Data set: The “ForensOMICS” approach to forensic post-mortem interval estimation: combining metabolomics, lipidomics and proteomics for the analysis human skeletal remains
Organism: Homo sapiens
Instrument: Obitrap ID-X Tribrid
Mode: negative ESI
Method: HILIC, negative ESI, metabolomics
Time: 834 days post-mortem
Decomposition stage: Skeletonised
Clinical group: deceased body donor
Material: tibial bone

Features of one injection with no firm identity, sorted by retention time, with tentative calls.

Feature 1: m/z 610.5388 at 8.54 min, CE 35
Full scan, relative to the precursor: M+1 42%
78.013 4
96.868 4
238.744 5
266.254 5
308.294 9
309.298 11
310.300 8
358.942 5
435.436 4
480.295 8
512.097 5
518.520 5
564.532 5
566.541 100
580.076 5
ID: Ion formula C37H72NO5-; adduct and structure open. A better scan would help confirm this.

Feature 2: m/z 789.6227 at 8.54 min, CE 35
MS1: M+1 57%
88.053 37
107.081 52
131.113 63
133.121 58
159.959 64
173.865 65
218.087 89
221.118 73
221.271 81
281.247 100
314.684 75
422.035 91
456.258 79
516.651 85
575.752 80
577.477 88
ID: Ion formula C48H85O8-; adduct and structure open. A better scan would help confirm this. Some main peaks are unassigned, so the spectrum may be mixed.

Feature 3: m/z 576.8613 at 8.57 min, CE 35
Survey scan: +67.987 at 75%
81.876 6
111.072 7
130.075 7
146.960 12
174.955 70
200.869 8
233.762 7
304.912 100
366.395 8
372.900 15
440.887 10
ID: Likely inorganic or metal-containing ion.

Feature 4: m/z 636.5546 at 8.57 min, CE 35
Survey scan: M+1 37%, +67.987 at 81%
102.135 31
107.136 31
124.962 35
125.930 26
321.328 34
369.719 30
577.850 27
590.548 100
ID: Tentative composition C39H74NO5-. Some main peaks are unassigned, so the spectrum may be mixed.

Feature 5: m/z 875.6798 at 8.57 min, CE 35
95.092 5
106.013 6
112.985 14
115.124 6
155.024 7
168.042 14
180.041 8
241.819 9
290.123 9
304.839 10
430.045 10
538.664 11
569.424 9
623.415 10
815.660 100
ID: Tentatively the lipid SM 42:1;O3 (C47H95N2O7P, [M+HCOO]-).
Peak assignments: 106.013 = C2H4NO4-; 115.124 = C6H15N2-; 168.042 = C4H11NO4P-; 180.041 = C5H11NO4P-; 569.424 = C28H62N2O7P-; 815.660 = C46H92N2O7P- loss of C2H4O2

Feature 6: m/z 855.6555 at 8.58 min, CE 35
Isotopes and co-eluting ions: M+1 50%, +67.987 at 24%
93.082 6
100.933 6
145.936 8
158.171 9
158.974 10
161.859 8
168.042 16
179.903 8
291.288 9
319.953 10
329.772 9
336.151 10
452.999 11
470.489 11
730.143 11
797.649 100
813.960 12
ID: Ion C48H92N2O8P-, likely [M+CH3COO]- of C46H89N2O6P; structure open. A better scan would help confirm this.
Peak assignments: 168.042 = C4H11NO4P-; 470.489 = C30H64NO2-; 797.649 = C46H90N2O6P- loss of C2H2O2

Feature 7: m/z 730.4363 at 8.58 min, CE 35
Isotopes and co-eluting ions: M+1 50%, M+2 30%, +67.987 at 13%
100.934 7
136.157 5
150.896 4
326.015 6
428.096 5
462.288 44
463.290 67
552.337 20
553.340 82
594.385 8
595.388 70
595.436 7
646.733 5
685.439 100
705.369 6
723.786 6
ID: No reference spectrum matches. Formula candidates: C37H64NO13- (77% of fragment height).

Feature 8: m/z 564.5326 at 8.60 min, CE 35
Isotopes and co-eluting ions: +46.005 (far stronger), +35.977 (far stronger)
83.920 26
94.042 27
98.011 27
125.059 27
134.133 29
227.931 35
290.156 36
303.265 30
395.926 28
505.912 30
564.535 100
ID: Tentative composition C36H70NO3-. A better scan would help confirm this. Some main peaks are unassigned, so the spectrum may be mixed.

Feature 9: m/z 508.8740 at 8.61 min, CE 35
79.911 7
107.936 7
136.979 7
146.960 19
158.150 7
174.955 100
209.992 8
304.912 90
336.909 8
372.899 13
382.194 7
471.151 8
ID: Likely inorganic or metal-containing ion. The spectrum may be mixed.

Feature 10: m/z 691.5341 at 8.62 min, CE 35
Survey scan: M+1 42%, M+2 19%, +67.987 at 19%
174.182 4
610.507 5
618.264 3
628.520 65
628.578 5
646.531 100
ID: Likely inorganic or metal-containing ion. A better scan would help confirm this.

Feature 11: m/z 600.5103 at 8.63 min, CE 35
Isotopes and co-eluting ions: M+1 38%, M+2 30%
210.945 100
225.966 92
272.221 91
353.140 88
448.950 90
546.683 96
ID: Likely inorganic or metal-containing ion.

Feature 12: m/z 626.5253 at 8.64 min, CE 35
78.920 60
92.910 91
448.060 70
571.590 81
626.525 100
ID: Likely inorganic or metal-containing ion.

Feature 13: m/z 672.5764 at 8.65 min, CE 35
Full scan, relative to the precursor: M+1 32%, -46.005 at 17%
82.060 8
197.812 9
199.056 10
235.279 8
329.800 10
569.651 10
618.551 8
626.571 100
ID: Tentative composition C39H78NO7-.
Peak assignments: 626.571 = C38H76NO5- loss of CH2O2

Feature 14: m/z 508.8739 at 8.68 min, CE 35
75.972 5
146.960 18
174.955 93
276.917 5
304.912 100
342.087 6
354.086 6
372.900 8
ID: Likely inorganic or metal-containing ion. The spectrum may be mixed.

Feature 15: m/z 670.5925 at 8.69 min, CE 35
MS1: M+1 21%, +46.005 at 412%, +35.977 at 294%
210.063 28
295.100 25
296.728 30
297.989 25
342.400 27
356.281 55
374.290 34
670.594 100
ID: Tentative composition C40H80NO6-. A better scan would help confirm this.
